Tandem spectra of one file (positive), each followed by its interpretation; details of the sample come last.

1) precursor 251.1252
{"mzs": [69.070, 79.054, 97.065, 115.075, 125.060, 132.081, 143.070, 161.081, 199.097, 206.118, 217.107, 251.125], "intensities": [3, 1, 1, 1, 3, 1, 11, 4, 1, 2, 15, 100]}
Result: Tentative composition C12H20NaO4+. RT = 1.6 min.
Peaks: m/z 69.070 C5H9+ | m/z 97.065 C6H9O+ | m/z 115.075 C6H11O2+ | m/z 125.060 C7H9O2+ | m/z 143.070 C7H11O3+ | m/z 161.081 C7H13O4+ loss of C5H7Na | m/z 199.097 C10H15O4+ loss of C2H5Na | m/z 251.125 precursor

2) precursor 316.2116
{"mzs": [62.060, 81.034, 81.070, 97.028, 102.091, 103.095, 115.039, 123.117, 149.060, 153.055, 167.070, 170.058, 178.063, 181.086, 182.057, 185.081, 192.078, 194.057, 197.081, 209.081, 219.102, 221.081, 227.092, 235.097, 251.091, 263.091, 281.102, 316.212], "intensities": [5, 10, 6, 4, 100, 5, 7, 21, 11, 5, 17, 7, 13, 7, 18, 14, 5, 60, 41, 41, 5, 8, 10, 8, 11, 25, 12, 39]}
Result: The ion is C16H30NO5+. This scan alone may not settle the call. Much of the strong signal is not assigned to this ion. RT = 1.6 min

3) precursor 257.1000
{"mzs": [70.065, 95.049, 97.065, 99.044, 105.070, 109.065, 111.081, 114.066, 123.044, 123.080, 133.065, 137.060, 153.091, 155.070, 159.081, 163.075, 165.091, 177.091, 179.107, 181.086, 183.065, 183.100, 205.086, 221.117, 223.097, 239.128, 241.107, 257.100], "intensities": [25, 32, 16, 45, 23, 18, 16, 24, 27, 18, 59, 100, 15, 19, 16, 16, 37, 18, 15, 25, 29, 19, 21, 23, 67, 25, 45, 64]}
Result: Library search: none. No confident formula. Mass differences fit C2H2O3 to 183.100. Small ions: 111.081 C7H11O+, 105.070 C8H9+, 99.044 C5H7O2+, 95.049 C6H7O+, 70.065 C4H8N+. Often a marker: 70.065 (proline immonium); isomers are possible. RT = 1.6 min

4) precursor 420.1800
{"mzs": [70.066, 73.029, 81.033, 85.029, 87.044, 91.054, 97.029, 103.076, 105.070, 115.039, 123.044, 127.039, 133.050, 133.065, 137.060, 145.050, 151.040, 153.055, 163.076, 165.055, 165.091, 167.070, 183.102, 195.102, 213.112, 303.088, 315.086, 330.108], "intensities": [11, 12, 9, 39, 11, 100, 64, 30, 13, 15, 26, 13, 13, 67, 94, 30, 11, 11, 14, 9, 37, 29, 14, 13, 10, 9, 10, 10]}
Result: Tentative composition C25H26NO5+. RT = 1.6 min.
Peaks: m/z 70.066 C4H8N+ | m/z 73.029 C3H5O2+ | m/z 81.033 C5H5O+ | m/z 85.029 C4H5O2+ | m/z 87.044 C4H7O2+ | m/z 91.054 C7H7+ | m/z 97.029 C5H5O2+ | m/z 103.076 C5H11O2+ | m/z 105.070 C8H9+ | m/z 115.039 C5H7O3+ | m/z 123.044 C7H7O2+ | m/z 127.039 C6H7O3+ | m/z 133.050 C5H9O4+ | m/z 133.065 C9H9O+ | m/z 137.060 C8H9O2+ | m/z 145.050 C6H9O4+ | m/z 151.040 C8H7O3+ | m/z 153.055 C8H9O3+ | m/z 163.076 C10H11O2+ | m/z 165.055 C9H9O3+ | m/z 165.091 C10H13O2+ | m/z 167.070 C9H11O3+ | m/z 183.102 C10H15O3+ | m/z 195.102 C11H15O3+ | m/z 213.112 C11H17O4+

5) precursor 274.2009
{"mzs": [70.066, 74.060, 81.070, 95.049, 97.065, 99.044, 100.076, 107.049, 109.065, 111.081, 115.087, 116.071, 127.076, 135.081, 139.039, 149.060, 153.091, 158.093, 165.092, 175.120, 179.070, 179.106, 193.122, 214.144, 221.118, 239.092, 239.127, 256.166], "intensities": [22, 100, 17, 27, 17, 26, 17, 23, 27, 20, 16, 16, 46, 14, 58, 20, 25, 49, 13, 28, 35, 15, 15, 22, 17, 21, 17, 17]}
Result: Tentative composition C14H28NO4+. This scan alone may not settle the call. RT = 1.6 min.
Peaks: m/z 81.070 C6H9+ | m/z 95.049 C6H7O+ | m/z 97.065 C6H9O+ | m/z 99.044 C5H7O2+ | m/z 107.049 C7H7O+ | m/z 109.065 C7H9O+ | m/z 111.081 C7H11O+ | m/z 127.076 C7H11O2+ | m/z 135.081 C9H11O+ | m/z 139.039 C7H7O3+ | m/z 149.060 C9H9O2+ | m/z 179.106 C11H15O2+ loss of C3H13NO2 | m/z 193.122 C12H17O2+ loss of C2H11NO2 | m/z 214.144 C11H20NO3+ loss of C3H8O

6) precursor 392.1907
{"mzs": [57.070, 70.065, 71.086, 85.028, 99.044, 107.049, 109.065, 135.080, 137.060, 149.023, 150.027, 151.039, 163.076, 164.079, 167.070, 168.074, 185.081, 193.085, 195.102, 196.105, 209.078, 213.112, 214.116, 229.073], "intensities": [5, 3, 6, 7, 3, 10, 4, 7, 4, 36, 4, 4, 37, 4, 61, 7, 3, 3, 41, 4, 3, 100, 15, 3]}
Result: [M+NH4]+ of C17H26O9; a weak lead is Dihydrosyringin, COc1cc(CCCO)cc(OC)c1OC1OC(CO)C(O)C(O)C1O or something close to it. Likely class: Organooxygen compounds. RT = 1.6 min.
Peaks: m/z 57.070 C4H9+ | m/z 71.086 C5H11+ | m/z 85.028 C4H5O2+ | m/z 107.049 C7H7O+ | m/z 135.080 C9H11O+ | m/z 149.023 C8H5O3+ | m/z 151.039 C8H7O3+ | m/z 163.076 C10H11O2+ | m/z 167.070 C9H11O3+ | m/z 195.102 C11H15O3+ | m/z 213.112 C11H17O4+
Possible structures for C17H26O9 [M+NH4]+ (probability): Dihydrosyringin, COc1cc(CCCO)cc(OC)c1OC1OC(CO)C(O)C(O)C1O 62% | not listed 38%

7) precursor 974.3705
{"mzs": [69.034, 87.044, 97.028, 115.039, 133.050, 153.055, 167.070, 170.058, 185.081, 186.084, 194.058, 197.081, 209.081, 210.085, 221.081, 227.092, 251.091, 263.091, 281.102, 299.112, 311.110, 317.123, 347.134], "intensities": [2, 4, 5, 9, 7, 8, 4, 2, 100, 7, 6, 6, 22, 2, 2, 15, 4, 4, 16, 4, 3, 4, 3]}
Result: Tentative composition C40H64NO26+. RT = 1.7 min.
Peaks: m/z 97.028 C5H5O2+ | m/z 115.039 C5H7O3+ | m/z 133.050 C5H9O4+ | m/z 153.055 C8H9O3+ | m/z 185.081 C9H13O4+ | m/z 197.081 C10H13O4+ | m/z 209.081 C11H13O4+ | m/z 227.092 C11H15O5+ | m/z 251.091 C13H15O5+ | m/z 263.091 C14H15O5+ | m/z 281.102 C14H17O6+ | m/z 299.112 C14H19O7+ | m/z 317.123 C14H21O8+

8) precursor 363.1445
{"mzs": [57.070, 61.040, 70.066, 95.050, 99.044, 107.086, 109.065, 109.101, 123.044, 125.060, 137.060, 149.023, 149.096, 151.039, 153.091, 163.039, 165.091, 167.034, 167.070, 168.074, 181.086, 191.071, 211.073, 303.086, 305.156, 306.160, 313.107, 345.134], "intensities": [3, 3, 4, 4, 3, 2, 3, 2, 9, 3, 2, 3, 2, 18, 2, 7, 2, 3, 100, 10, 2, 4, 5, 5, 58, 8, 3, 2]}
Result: Ion C19H23O7+, likely [M+H]+ of C19H22O7; structure open. RT = 1.7 min.
Peaks: m/z 95.050 C6H7O+ | m/z 123.044 C7H7O2+ | m/z 151.039 C8H7O3+ | m/z 163.039 C9H7O3+ | m/z 167.070 C9H11O3+ | m/z 303.086 C16H15O6+ loss of C3H8O

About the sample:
Species: Homo sapiens
Acquired on: Q Exactive
Time: day 1
Material: oral cavity swab
Extract: ethanol-water (9:1)
Method: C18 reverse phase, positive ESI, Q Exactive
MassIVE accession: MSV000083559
